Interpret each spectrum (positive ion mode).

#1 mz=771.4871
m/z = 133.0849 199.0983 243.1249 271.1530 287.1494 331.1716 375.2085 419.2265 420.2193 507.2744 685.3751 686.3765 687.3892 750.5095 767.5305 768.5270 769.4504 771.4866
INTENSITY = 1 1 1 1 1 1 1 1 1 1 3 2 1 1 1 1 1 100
Ion formula probably C41H71O13+. This scan alone may not settle the call. Eluted at 6.2 min.

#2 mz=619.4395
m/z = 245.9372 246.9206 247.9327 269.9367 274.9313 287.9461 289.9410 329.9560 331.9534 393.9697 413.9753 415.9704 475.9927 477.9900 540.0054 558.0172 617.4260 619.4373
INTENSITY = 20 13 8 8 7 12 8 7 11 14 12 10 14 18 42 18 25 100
Ion formula probably C31H64NaO10+. Another ion of the same compound would help confirm this. Much of the strong signal is not assigned to this ion. Eluted at 6.3 min.

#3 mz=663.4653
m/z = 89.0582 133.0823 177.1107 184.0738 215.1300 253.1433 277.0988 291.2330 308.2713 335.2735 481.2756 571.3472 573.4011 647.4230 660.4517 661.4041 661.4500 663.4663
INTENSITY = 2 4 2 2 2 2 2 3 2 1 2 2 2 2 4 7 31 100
The ion is C33H68NaO11+. Another ion of the same compound would help confirm this. Eluted at 6.3 min.

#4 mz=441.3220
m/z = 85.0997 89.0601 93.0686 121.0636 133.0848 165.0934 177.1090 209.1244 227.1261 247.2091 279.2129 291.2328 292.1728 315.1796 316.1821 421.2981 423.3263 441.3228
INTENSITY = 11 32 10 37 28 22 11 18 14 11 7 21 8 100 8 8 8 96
Ion formula probably C25H45O6+. This scan alone may not settle the call. Eluted at 6.3 min.

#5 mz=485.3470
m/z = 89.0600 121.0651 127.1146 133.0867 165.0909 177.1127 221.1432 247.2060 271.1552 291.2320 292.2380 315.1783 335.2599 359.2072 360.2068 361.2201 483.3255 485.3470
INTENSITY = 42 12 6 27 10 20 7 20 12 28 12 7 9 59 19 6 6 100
C27H49O7+; most likely C27H48O7 as [M+H]+. No structure assigned. Class: Benzene and substituted derivatives. Eluted at 6.3 min.
Fragment ions: 121.0651: C8H9O+ | 165.0909: C10H13O2+ | 247.2060: C17H27O+ | 291.2320: C19H31O2+ (C8H18O5 lost) | 485.3470: C27H49O7+ precursor
Possible structures for C27H48O7 [M+H]+ (probability): CCCCCCC(C)(C)c1ccc(OCCOCCOCCOCCOCCOCCO)cc1 (0.26) | CCCCCCCCCc1ccc(OCCOCCOCCOCCOCCOCCO)cc1 (0.05) | not listed (0.69)

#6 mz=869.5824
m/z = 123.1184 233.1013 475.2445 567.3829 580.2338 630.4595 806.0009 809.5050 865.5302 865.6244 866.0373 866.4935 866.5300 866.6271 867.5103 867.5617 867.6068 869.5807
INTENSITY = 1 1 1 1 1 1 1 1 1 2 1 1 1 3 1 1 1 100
Ion formula probably C42H86NaO16+. Another ion of the same compound would help confirm this. Eluted at 6.3 min.

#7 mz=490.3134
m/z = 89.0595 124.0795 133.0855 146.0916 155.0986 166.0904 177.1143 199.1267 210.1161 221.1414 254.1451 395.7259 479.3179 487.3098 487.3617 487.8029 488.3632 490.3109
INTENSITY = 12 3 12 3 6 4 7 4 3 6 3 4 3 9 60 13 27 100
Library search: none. No confident formula. By mass alone: 133.0855 C6H13O3+, 89.0595 C4H9O2+. Eluted at 6.3 min.

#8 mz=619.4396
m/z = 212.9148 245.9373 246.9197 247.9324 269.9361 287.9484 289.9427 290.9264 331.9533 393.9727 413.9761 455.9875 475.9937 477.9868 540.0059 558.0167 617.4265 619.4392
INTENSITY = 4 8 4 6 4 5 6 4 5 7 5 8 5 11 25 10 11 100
Ion formula probably C31H64NaO10+. Another ion of the same compound would help confirm this. Eluted at 6.4 min.
